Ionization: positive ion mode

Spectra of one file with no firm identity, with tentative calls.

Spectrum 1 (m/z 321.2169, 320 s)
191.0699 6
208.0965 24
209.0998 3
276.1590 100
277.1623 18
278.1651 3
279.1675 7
Ion C18H29N2O3+, likely [M+H]+ of C18H28N2O3; structure open.
Candidates for C18H28N2O3 [M+H]+, with the chance of each: Cc1c(C)c2c(c(C)c1O)CCC(C)(C(=O)NCCN(C)C)O2: 0.12 | other: 0.88
Assigned peaks: 276.1590: C16H22NO3+ (loss of C2H7N) | 208.0965: C11H14NO3+ (loss of C7H15N) | 191.0699: C11H11O3+ (loss of C7H18N2)

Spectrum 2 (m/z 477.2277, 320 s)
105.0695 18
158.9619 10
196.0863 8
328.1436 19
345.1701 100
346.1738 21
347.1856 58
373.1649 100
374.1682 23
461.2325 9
Best ion formula, uncertain: C30H29N4O2+.
Candidates for C30H28N4O2 [M+H]+, with the chance of each: CCc1ccc(-c2n[nH]c3nc(-c4ccc(OC)cc4)cc(C(=O)NCCc4ccccc4)c23)cc1: 0.15 | other: 0.85
Assigned peaks: 373.1649: C22H21N4O2+ (loss of C8H8) | 347.1856: C21H23N4O+ (loss of C9H6O) | 345.1701: C21H21N4O+ (loss of C9H8O) | 328.1436: C21H18N3O+ (loss of C9H11NO) | 196.0863: C12H10N3+ | 105.0695: C8H9+

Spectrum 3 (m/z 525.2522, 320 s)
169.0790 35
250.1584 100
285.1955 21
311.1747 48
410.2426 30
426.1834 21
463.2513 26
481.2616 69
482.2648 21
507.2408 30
[M+H]+ of C28H36N4O4S, probably CC(C)C(N)C(=O)NC(Cc1ccccc1)CC(O)C(Cc1ccccc1)NC(=O)OCc1cncs1.
Candidates for C28H36N4O4S [M+H]+, with the chance of each: CC(C)C(N)C(=O)NC(Cc1ccccc1)CC(O)C(Cc1ccccc1)NC(=O)OCc1cncs1: 0.71 | other: 0.29
Assigned peaks: 507.2408: C28H35N4O3S+ (loss of H2O) | 481.2616: C27H37N4O2S+ (loss of CO2) | 463.2513: C27H35N4OS+ (loss of CH2O3) | 426.1834: C23H28N3O3S+ (loss of C5H9NO) | 410.2426: C24H32N3O3+ (loss of C4H5NOS) | 285.1955: C18H25N2O+ | 169.0790: C8H13N2S+

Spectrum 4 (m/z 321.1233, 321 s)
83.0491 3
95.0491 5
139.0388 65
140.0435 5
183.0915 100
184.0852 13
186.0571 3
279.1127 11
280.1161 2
Best ion formula, uncertain: C19H17N2O3+. This ion alone may not settle the call.
Assigned peaks: 279.1127: C17H15N2O2+ (loss of C2H2O) | 183.0915: C12H11N2+ (loss of C7H6O3) | 139.0388: C7H7O3+ (loss of C12H10N2) | 95.0491: C6H7O+

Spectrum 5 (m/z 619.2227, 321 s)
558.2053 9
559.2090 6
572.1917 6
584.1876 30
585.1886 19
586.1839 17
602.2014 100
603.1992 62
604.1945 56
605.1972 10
Ion formula C32H33ClFN6O4+; adduct and structure open.

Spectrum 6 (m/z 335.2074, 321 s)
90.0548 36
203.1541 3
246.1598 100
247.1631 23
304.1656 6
Candidate ion formulas, none certain: C17H27N4O3+, score 0.86. Top candidate: [M+H]+ of C17H26N4O3. If C17H27N4O3+: assigned ions: 304.1656 C16H22N3O3+, 246.1598 C14H20N3O+, 90.0548 C3H8NO2+.

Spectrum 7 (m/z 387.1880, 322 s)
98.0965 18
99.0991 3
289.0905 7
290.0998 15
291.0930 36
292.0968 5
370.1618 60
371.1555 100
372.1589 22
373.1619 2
Precursor loses NH3 to 370.1618. Fragments with one fitting formula: 98.0965 C6H12N+. Candidate ion formulas, none certain: C22H25F2N2O2+, score 0.37.

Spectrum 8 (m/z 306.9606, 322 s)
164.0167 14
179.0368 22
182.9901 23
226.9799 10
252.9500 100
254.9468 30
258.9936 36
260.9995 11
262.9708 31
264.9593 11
Precursor loses CO2 to 262.9708. Candidate ion formulas, none certain: C9H8ClN2O4S2+, score 0.10; C8H8N2O5PS2+, score 0.09.
